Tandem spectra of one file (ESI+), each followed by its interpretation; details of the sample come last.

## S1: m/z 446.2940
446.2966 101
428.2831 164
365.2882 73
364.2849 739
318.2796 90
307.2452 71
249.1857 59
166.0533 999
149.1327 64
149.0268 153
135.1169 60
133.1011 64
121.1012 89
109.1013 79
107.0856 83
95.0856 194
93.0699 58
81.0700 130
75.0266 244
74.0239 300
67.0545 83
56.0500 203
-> Candidate ion formulas, none certain: C23H44NO5S+ (score 0.65, explains 100%). The first would be C23H43NO5S as [M+H]+. Mass differences fit H2O to 428.2831. Small ions: 95.0856 C7H11+, 81.0700 C6H9+, 74.0239 C2H4NO2+, 67.0545 C5H7+, 56.0500 C3H6N+. It comes off at 5.4 min.

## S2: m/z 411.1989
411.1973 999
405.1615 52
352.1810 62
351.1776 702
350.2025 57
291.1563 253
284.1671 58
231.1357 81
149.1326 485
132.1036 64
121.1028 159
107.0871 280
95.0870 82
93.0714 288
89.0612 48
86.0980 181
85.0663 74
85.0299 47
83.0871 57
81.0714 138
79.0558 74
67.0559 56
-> Mass differences fit C2H4O2 to 351.1776, C6H12O6 to 231.1357. Small ions: 149.1326 C11H17+. It comes off at 5.5 min.

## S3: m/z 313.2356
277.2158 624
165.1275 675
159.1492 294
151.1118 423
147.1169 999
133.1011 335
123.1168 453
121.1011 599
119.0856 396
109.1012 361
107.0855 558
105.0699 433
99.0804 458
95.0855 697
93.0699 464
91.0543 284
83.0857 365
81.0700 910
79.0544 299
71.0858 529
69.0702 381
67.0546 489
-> Mass differences fit 2 H2O to 277.2158. Small ions: 165.1275 C11H17O+, 107.0855 C8H11+, 95.0855 C7H11+, 81.0700 C6H9+, 71.0858 C5H11+. It comes off at 5.4 min.

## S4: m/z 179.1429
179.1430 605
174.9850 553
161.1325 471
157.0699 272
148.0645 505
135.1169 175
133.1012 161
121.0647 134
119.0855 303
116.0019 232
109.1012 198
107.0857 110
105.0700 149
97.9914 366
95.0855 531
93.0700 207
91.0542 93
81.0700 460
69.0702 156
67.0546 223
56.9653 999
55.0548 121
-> Composition C12H19O+; not identified further. (p = 1.00). It comes off at 5.4 min.

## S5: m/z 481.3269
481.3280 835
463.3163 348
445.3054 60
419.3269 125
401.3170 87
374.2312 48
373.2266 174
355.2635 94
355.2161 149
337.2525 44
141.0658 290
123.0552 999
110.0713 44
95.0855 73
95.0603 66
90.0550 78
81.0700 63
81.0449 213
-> Ion formula probably C29H46NaO4+. This ion alone may not settle the call. Much of the strong signal is not assigned to this ion. It comes off at 5.4 min.

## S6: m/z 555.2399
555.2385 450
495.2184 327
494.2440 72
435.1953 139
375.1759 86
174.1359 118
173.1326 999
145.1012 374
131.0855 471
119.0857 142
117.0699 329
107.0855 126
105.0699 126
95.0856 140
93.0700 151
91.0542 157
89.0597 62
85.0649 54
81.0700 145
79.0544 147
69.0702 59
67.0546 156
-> Ion formula probably C25H40NaO12+. This ion alone may not settle the call. (p = 0.68). It comes off at 5.4 min.

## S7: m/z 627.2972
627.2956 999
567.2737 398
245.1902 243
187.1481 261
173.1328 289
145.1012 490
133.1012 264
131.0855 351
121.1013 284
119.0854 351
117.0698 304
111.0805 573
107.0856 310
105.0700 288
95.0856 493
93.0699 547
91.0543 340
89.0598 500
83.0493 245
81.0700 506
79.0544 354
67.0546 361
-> Candidate ion formulas, none certain: C26H47N2O15+ (score 0.20, explains 100%). Small ions: 111.0805 C7H11O+, 95.0856 C7H11+, 93.0699 C7H9+, 89.0598 C4H9O2+, 81.0700 C6H9+. Commonly read as 89.0598 (polyethylene glycol unit), though other structures fit. It comes off at 5.4 min.

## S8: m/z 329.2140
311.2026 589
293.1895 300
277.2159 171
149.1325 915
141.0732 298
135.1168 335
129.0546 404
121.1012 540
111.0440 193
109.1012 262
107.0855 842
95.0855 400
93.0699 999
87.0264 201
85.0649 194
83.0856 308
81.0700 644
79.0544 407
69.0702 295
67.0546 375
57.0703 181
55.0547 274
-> Candidate ion formulas, none certain: C18H33O3S+ (score 0.67, explains 96%). Small ions: 149.1325 C11H17+, 107.0855 C8H11+, 93.0699 C7H9+, 81.0700 C6H9+, 79.0544 C6H7+. It comes off at 5.5 min.

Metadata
Species: Homo sapiens
MS platform: Q Exactive
Study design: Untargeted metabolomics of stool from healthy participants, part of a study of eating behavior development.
Material: stool
Clinical group: healthy
Extract: ethanol-water (9:1)
Method: C18 RP-UHPLC, Q Exactive, positive mode
Project: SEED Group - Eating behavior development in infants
Keywords: Metabolomics
